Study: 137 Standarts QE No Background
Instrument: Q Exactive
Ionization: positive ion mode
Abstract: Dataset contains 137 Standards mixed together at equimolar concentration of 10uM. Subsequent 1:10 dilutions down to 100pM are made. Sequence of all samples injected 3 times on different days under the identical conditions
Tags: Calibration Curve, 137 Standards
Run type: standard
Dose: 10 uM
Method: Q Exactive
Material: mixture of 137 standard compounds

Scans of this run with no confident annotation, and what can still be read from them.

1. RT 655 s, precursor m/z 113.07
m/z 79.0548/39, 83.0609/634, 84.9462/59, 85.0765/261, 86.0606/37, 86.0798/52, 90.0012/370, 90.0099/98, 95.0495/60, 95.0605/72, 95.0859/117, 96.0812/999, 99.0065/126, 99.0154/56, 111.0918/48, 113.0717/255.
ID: Low-mass fragments fit 95.0605 C5H7N2+, 85.0765 C4H9N2+, 83.0609 C4H7N2+.

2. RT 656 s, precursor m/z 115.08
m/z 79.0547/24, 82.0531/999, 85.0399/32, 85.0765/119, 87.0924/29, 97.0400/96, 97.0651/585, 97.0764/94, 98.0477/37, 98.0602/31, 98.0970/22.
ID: Not annotated.

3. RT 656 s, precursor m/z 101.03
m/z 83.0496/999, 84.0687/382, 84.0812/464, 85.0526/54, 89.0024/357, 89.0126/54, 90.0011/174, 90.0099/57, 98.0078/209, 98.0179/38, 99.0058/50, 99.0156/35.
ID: No confident match or formula.

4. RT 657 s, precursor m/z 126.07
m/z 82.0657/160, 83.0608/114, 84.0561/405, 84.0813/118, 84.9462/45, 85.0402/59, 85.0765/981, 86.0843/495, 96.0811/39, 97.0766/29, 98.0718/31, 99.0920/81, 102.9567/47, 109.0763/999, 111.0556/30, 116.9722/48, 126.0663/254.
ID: No confident match or formula.

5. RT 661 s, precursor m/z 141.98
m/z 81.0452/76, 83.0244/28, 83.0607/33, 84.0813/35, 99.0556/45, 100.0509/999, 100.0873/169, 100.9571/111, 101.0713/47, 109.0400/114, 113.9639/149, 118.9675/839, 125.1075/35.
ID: No annotation.

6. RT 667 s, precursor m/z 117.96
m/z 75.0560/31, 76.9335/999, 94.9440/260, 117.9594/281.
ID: Reads as inorganic or metal-containing ion. A better scan would help confirm this.

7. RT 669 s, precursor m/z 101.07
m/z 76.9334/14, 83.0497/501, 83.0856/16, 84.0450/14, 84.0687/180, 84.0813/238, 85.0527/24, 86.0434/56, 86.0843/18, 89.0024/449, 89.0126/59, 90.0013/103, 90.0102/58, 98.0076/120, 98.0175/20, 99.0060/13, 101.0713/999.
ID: Unassigned.

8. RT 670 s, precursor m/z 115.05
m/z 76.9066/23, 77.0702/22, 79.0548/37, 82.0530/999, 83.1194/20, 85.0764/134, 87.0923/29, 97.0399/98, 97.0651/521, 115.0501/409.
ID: Low-mass fragments fit 97.0399 C4H5N2O+.

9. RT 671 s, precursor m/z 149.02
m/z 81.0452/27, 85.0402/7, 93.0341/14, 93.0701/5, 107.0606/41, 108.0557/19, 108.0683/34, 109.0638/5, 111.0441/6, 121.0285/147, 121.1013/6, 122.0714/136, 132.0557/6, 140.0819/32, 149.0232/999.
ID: Low-mass fragments fit 93.0341 C6H5O+.

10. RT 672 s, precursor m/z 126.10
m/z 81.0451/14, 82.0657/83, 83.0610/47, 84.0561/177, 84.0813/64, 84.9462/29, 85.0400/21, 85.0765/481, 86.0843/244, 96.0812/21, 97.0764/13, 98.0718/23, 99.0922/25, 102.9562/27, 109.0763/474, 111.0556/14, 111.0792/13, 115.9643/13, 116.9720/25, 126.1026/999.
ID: Unassigned.

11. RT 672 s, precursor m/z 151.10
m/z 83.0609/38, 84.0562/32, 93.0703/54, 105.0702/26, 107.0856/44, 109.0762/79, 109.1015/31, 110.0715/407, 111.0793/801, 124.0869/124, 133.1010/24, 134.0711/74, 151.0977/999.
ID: Low-mass fragments fit 107.0856 C8H11+, 93.0703 C7H9+.

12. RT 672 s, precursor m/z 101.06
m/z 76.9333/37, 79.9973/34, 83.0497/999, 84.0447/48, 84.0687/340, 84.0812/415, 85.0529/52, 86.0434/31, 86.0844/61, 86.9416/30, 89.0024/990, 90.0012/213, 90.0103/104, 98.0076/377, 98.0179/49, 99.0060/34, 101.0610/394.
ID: Low-mass fragments fit 83.0497 C5H7O+.

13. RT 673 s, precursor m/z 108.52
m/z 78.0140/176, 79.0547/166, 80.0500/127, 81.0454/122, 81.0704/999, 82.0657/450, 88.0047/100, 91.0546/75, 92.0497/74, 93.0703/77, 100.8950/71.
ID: No annotation.

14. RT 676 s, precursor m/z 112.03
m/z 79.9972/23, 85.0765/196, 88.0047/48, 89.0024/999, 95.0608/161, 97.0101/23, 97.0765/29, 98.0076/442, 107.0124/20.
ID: Unassigned.

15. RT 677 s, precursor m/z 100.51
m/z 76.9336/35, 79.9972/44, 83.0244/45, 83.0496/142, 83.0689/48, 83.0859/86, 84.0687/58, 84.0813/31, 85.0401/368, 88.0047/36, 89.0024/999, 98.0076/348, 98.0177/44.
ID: Unassigned.
